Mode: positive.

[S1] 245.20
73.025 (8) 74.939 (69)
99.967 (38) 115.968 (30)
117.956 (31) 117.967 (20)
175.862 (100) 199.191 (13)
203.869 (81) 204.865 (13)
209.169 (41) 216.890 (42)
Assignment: Reads as inorganic or metal-containing ion. Estimated probability 0.80. Retention time: 932 s.

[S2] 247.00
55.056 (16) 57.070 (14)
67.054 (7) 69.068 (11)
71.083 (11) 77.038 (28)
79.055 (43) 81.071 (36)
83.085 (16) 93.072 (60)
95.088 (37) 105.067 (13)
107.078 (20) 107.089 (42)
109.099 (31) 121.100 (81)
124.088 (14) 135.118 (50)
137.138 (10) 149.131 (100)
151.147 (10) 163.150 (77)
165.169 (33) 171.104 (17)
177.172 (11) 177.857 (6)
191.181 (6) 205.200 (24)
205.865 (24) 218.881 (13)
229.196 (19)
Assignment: Reads as inorganic or metal-containing ion. A better scan would help confirm this. Estimated probability 0.78. Retention time: 932 s.

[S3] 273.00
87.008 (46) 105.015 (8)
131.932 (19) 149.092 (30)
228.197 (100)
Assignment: Reads as inorganic or metal-containing ion. A better scan would help confirm this. Estimated probability 0.78. Retention time: 932 s.

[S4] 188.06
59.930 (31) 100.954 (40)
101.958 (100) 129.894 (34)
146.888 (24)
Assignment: Reads as inorganic or metal-containing ion. A better scan would help confirm this. Estimated probability 0.78. Retention time: 933 s.

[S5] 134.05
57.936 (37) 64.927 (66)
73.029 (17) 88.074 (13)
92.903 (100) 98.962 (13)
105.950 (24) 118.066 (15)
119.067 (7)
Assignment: Reads as inorganic or metal-containing ion. Estimated probability 0.80. Retention time: 933 s.

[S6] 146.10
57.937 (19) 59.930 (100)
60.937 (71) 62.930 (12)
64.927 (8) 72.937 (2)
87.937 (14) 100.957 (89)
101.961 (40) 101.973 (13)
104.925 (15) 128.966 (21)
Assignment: Reads as inorganic or metal-containing ion. Estimated probability 0.80. Retention time: 933 s.

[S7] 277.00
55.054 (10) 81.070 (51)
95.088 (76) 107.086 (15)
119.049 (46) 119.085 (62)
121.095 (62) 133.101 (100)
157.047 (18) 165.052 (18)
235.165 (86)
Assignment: Small ions: 55.054 C4H7+. Retention time: 934 s.

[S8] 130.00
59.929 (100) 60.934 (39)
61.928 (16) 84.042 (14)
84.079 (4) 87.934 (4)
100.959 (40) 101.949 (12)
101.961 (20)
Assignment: Reads as inorganic or metal-containing ion. Estimated probability 0.80. Retention time: 934 s.

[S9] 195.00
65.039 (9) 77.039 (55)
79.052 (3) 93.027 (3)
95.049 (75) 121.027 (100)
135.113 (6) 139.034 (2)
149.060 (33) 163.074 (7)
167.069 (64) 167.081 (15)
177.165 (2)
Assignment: Not annotated. Retention time: 934 s.

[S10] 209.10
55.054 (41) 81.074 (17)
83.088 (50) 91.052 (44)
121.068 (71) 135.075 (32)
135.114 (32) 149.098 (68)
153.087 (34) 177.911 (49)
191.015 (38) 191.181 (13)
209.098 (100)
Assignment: Reads as inorganic or metal-containing ion. A better scan would help confirm this. Estimated probability 0.78. Retention time: 935 s.

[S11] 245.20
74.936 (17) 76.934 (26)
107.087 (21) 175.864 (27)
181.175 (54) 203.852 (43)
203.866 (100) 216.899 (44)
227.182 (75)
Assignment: Reads as inorganic or metal-containing ion. A better scan would help confirm this. Estimated probability 0.78. Retention time: 935 s.

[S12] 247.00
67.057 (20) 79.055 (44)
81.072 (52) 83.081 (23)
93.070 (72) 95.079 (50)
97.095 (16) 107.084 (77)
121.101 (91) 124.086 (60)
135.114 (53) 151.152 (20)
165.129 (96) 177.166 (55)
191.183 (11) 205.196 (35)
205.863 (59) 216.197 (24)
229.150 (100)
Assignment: Reads as inorganic or metal-containing ion. A better scan would help confirm this. Estimated probability 0.78. Retention time: 935 s.

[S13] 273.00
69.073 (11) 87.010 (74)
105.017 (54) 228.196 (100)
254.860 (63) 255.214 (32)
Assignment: Reads as inorganic or metal-containing ion. A better scan would help confirm this. Estimated probability 0.78. Retention time: 935 s.

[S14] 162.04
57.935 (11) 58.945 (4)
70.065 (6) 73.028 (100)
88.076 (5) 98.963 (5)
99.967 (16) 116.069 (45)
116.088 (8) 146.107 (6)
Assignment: Small ions: 73.028 C3H5O2+. Retention time: 935 s.

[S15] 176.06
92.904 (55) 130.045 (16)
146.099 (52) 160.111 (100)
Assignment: Reads as inorganic or metal-containing ion. A better scan would help confirm this. Estimated probability 0.78. Retention time: 935 s.

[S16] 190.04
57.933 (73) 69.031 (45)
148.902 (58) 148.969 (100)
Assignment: Reads as inorganic or metal-containing ion. A better scan would help confirm this. Estimated probability 0.78. Retention time: 935 s.

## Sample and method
Sample origin: Mus musculus
Acquired on: ABI Sciex 5600 TripleTOF
Study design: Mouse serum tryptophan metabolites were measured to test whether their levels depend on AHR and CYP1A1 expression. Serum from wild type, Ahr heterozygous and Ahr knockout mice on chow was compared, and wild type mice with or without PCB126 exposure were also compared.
Genotype: Ahr heterozygous (Ahr+/-)
Material: serum
Treatment: none (chow diet)
Sample: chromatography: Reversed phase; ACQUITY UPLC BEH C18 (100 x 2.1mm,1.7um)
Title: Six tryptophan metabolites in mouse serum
